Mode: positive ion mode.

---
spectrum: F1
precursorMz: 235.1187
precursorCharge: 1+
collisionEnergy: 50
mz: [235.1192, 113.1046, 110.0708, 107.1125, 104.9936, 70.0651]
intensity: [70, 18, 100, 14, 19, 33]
Likely Cyclo(his-pro), O=C1C(Cc2cnc[nH]2)N=C(O)C2CCCN12 (C11H14N4O2, [M+H]+). Class: Carboxylic acids and derivatives. RT 18.7 min.
Structure candidates for C11H14N4O2 [M+H]+, most likely first: Cyclo(his-pro), O=C1C(Cc2cnc[nH]2)N=C(O)C2CCCN12: 0.76; none of these: 0.24
Peaks: 70.0651 C4H8N+ pyrrolinium (proline/pyrrolidine immonium); 110.0708 C5H8N3+ histidine immonium; 235.1192 C11H15N4O2+ precursor

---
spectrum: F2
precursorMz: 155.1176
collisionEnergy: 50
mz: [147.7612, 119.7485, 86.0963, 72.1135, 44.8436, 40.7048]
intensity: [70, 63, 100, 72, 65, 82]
Composition C8H15N2O+; not identified further. This scan alone may not settle the call. Some main peaks are unassigned, so the spectrum may be mixed. RT 18.7 min.

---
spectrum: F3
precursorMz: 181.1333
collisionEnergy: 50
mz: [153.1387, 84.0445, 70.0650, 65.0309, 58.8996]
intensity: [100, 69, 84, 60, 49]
C10H17N2O+; most likely C10H16N2O as [M+H]+. No structure assigned. RT 18.7 min.
Structure candidates for C10H16N2O [M+H]+, most likely first: Smipine, O=CN1CCCCC1C1=NCCC1: 0.20; 4-cyclopropyl-1,4-diazabicyclo[3.3.1]nonan-2-one, O=C1CN(C2CC2)C2CCCN1C2: 0.04; none of these: 0.76
Peaks: 70.0650 C4H8N+; 84.0445 C4H6NO+ (loss of C6H11N); 153.1387 C9H17N2+ (loss of CO)

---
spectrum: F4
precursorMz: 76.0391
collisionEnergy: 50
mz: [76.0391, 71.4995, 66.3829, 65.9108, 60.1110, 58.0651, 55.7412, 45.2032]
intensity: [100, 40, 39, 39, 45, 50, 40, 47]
Best ion formula, uncertain: C2H6NO2+. This scan alone may not settle the call. Some main peaks are unassigned, so the spectrum may be mixed. RT 18.7 min.

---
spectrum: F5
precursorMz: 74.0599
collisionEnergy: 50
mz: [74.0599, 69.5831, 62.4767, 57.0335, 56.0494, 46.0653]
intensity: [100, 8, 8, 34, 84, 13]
C3H8NO+; most likely C3H7NO as [M+H]+. No structure assigned. RT 18.7 min.
Structure candidates for C3H7NO [M+H]+, most likely first: Aminoacetone, CC(=O)CN: 0.39; Propanamide, CCC(N)=O: 0.09; 2-aminoprop-2-en-1-ol, C=C(N)CO: 0.03; none of these: 0.49
Peaks: 46.0653 C2H8N+ (loss of CO); 56.0494 C3H6N+ (loss of H2O); 57.0335 C3H5O+ (loss of NH3); 74.0599 C3H8NO+ precursor

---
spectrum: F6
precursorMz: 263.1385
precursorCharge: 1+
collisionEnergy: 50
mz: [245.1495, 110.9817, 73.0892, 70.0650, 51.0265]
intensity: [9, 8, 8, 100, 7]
Best ion formula, uncertain: C14H19N2O3+. RT 18.7 min.
Peaks: 70.0650 C4H8N+

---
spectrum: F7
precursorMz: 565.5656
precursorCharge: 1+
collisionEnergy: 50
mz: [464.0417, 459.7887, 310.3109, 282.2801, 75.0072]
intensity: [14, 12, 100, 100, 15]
Composition C36H73N2O2+; not identified further. RT 18.7 min.

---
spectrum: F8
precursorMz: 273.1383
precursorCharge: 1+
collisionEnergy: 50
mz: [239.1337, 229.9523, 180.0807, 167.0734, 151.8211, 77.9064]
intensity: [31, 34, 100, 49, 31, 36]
C19H17N2+; most likely C19H16N2 as [M+H]+. No structure assigned. This scan alone may not settle the call. RT 18.7 min.
Structure candidates for C19H16N2 [M+H]+, most likely first: 9-(2-pyridin-2-ylethyl)carbazole, c1ccc(CCn2c3ccccc3c3ccccc32)nc1: 0.27; 9-(2-pyridin-4-ylethyl)carbazole, c1ccc2c(c1)c1ccccc1n2CCc1ccncc1: 0.16; 3-(carbazol-9-ylmethyl)aniline, Nc1cccc(Cn2c3ccccc3c3ccccc32)c1: 0.05; none of these: 0.52
Peaks: 167.0734 C12H9N+•; 180.0807 C13H10N+ (loss of C6H7N)

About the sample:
Acquired on: Thermo Orbitrap Exploris 240
Run type: pooled QC
Run details: material: Bacterial cells
Study: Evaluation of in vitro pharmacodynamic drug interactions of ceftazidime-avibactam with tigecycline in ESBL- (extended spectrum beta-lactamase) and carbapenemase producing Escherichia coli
